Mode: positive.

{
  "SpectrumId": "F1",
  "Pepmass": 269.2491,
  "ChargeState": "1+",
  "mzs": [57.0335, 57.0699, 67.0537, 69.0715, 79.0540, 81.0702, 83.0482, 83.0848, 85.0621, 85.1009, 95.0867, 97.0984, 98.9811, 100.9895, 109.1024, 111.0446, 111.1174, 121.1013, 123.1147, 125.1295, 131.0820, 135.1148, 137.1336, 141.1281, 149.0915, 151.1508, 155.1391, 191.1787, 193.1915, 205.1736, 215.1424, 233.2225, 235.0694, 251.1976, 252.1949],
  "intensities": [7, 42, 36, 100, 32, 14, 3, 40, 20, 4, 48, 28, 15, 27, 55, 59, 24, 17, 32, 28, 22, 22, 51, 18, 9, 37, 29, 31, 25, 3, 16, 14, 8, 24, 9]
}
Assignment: The ion is C17H33O2+. Observed at 944 s.

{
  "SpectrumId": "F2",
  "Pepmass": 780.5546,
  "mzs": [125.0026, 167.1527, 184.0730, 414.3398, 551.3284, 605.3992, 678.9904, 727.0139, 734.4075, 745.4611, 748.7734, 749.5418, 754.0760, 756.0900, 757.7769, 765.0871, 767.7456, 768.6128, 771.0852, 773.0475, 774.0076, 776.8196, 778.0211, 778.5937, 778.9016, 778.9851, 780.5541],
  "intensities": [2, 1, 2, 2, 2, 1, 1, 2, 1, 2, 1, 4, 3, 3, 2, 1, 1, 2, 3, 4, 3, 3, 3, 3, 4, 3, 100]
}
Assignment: Tentative composition C42H80NNaO8P+. This scan alone may not settle the call. Observed at 901 s.

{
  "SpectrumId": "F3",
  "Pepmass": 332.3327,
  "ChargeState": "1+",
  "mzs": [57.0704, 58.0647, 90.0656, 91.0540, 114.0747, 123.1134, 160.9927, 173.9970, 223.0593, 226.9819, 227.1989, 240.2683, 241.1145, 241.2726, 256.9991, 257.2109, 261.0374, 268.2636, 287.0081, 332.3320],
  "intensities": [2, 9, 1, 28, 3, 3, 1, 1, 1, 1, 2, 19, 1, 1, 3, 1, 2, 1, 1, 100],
  "label": ["C4H9+", "C3H8N+", "", "C7H7+", "", "", "", "", "", "", "", "C16H34N+", "", "", "", "", "", "", "", "C23H42N+ precursor"]
}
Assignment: [M]+ of C23H42N; a weak lead is Benzyl-dimethyl-tetradecylammonium, CCCCCCCCCCCCCC[N+](C)(C)Cc1ccccc1 or something close to it. This spectrum alone may not be enough to confirm it. Observed at 938 s.
Structure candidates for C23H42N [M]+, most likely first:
  Benzyl-dimethyl-tetradecylammonium, CCCCCCCCCCCCCC[N+](C)(C)Cc1ccccc1: 0.63
  none of these: 0.37

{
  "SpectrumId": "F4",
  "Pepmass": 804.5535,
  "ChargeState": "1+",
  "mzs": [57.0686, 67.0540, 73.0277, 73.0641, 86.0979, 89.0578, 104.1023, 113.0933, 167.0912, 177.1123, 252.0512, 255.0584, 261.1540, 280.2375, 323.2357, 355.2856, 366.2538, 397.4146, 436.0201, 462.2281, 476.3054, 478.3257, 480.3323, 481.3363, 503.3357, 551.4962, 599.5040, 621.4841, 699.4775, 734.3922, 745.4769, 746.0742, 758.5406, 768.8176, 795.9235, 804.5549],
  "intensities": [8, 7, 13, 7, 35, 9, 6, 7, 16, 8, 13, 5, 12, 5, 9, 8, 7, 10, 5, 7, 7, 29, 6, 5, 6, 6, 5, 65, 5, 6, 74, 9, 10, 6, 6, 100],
  "label": ["", "C5H7+", "C3H5O2+", "C4H9O+", "", "", "", "", "C6H15O5+", "", "", "", "", "", "", "C21H39O4+", "", "", "", "C21H37NO8P+", "", "C22H50NNaO6P+", "", "", "", "", "", "", "", "", "C41H71NaO8P+", "", "", "", "", "C44H80NNaO8P+ precursor"]
}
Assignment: Ion C44H80NNaO8P+, likely [M+Na]+ of C44H80NO8P; structure open. Class: Glycerophospholipids. Observed at 934 s.

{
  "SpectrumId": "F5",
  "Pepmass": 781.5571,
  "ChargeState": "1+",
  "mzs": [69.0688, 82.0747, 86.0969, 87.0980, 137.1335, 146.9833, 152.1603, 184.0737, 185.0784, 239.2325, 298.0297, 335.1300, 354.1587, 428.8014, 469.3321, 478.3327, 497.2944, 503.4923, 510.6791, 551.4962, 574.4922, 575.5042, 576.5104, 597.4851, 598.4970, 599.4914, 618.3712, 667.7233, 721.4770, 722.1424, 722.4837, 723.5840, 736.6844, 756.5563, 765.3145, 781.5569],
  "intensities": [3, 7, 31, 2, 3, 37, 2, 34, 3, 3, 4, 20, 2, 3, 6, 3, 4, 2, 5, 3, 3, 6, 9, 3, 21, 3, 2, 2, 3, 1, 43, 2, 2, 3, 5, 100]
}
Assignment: Mass differences fit C3H9N to 722.4837. Observed at 938 s.

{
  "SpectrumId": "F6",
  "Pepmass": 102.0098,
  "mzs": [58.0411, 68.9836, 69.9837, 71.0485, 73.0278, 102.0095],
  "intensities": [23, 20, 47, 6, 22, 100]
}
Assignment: Mass differences fit CH4O to 69.9837. Observed at 896 s.

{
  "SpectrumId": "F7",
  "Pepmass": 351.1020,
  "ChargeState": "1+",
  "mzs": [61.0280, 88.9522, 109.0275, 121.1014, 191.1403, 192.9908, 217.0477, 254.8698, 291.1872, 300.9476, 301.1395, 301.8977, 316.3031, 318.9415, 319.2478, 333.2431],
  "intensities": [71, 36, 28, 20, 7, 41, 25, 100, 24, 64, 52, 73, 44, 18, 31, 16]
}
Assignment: Unknown. Observed at 940 s.

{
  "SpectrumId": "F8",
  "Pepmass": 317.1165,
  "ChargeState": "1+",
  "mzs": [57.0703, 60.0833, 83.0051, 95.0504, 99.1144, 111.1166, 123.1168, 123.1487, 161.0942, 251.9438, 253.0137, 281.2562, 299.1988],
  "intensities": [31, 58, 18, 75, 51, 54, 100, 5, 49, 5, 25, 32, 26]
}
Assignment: No confident match or formula. Observed at 945 s.

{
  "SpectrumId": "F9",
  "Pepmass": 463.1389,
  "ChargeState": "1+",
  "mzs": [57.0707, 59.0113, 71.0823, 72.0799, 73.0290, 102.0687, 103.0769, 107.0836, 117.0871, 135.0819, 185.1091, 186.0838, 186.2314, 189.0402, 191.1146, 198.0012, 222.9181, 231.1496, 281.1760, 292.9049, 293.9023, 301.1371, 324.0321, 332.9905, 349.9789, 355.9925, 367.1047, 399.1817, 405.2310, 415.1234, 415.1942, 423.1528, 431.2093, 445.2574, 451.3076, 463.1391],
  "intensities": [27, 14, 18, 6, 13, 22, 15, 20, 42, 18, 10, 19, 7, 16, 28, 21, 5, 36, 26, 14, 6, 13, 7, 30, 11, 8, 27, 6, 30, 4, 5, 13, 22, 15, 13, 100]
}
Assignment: Not annotated. Observed at 936 s.

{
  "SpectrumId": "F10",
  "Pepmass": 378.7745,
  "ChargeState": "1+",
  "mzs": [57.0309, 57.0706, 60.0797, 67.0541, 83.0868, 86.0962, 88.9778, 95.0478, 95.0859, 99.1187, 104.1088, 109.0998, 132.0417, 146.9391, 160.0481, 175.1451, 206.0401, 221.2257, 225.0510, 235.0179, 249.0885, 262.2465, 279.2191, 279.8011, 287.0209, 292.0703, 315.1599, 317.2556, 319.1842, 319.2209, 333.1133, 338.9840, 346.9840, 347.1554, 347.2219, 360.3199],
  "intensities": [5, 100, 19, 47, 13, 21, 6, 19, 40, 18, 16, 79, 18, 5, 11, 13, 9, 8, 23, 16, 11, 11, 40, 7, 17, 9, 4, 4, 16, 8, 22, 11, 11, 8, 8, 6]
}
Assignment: Not annotated. Observed at 917 s.

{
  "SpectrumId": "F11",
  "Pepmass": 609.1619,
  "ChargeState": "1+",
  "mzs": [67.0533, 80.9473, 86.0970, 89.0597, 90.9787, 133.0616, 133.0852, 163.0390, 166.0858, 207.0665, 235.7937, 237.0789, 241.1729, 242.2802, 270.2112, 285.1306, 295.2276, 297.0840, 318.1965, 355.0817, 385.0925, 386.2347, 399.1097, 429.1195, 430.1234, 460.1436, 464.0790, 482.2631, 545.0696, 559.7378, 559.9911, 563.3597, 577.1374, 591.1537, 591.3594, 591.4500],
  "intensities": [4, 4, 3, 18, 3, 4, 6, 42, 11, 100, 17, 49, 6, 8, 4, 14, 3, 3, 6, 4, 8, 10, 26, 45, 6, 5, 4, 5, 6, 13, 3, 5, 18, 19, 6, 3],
  "label": ["", "", "", "C4H9O2+", "", "", "", "C9H7O3+", "", "C11H11O4+", "", "", "", "", "", "", "", "", "", "", "C20H17O8+", "", "C21H19O8+", "C22H21O9+", "", "", "", "", "", "", "", "", "C30H25O12+", "C31H27O12+", "", ""]
}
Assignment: Tentative composition C31H29O13+. Observed at 930 s.

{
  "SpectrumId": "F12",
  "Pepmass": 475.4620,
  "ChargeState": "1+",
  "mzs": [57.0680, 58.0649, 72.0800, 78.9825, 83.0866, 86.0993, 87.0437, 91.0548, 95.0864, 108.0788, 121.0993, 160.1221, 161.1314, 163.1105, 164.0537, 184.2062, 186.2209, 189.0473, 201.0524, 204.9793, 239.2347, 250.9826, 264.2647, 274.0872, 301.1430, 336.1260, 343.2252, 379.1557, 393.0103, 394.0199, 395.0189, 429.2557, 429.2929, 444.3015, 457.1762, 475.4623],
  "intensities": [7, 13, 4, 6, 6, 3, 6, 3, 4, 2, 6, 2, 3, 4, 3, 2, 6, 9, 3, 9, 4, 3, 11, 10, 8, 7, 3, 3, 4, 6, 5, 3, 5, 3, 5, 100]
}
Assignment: Unknown. Observed at 942 s.

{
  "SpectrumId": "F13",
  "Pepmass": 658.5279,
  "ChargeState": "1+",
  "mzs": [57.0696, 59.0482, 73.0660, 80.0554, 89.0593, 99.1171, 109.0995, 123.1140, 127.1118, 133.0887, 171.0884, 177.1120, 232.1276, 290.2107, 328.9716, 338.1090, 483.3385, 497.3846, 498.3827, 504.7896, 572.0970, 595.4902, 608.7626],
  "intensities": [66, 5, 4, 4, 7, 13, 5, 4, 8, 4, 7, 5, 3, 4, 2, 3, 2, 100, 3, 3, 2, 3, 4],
  "label": ["C4H9+", "", "", "", "", "C7H15+", "", "", "C8H15O+", "", "", "", "", "C18H28NO2+", "", "", "", "C29H53O6+", "", "", "", "", ""]
}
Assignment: [M+NH4]+ of C37H68O8; a weak lead is CCCCC(CC)C(=O)OCC(COC(=O)C(CC)CCCC)(COC(=O)C(CC)CCCC)COC(=O)C(CC)CCCC or something close to it. Class: Carboxylic acids and derivatives. Observed at 931 s.
Structure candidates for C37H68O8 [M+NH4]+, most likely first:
  CCCCC(CC)C(=O)OCC(COC(=O)C(CC)CCCC)(COC(=O)C(CC)CCCC)COC(=O)C(CC)CCCC: 0.43
  CCCC(CCC)C(=O)OCC(COC(=O)C(CCC)CCC)(COC(=O)C(CCC)CCC)COC(=O)C(CCC)CCC: 0.13
  CC(C)C(C(=O)OCC(COC(=O)C(C(C)C)C(C)C)(COC(=O)C(C(C)C)C(C)C)COC(=O)C(C(C)C)C(C)C)C(C)C: 0.05
  [3-octanoyloxy-2,2-bis(octanoyloxymethyl)propyl] octanoate, CCCCCCCC(=O)OCC(COC(=O)CCCCCCC)(COC(=O)CCCCCCC)COC(=O)CCCCCCC: 0.04
  none of these: 0.35

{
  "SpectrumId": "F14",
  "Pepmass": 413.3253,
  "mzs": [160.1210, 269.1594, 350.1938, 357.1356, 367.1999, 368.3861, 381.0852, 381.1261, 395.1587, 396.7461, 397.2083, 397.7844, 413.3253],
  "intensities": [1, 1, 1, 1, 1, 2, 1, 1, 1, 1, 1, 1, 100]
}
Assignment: Tentative composition C22H46NaO5+. Another ion of the same compound would help confirm this. Observed at 910 s.

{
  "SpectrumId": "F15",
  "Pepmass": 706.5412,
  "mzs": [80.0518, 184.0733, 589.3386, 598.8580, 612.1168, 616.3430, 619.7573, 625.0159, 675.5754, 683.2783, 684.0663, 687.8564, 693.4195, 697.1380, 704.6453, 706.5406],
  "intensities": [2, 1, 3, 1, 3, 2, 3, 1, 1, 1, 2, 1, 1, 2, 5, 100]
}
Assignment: Tentative composition C38H77NO8P+. Observed at 908 s.

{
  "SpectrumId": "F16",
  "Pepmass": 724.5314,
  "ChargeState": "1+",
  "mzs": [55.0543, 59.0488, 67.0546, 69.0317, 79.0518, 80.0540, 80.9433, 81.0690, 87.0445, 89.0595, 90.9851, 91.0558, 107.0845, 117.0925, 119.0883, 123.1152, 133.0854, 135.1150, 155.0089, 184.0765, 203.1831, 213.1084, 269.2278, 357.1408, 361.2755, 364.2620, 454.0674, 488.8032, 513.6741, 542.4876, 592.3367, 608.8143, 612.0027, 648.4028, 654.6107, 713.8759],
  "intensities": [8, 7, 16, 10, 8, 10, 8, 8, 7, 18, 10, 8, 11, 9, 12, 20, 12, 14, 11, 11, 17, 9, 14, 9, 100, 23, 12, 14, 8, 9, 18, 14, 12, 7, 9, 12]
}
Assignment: The ion is C41H75NO7P+. Observed at 925 s.

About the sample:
Acquired on: 6545 Q-TOF LC/MS
Run type: pooled QC
Dataset: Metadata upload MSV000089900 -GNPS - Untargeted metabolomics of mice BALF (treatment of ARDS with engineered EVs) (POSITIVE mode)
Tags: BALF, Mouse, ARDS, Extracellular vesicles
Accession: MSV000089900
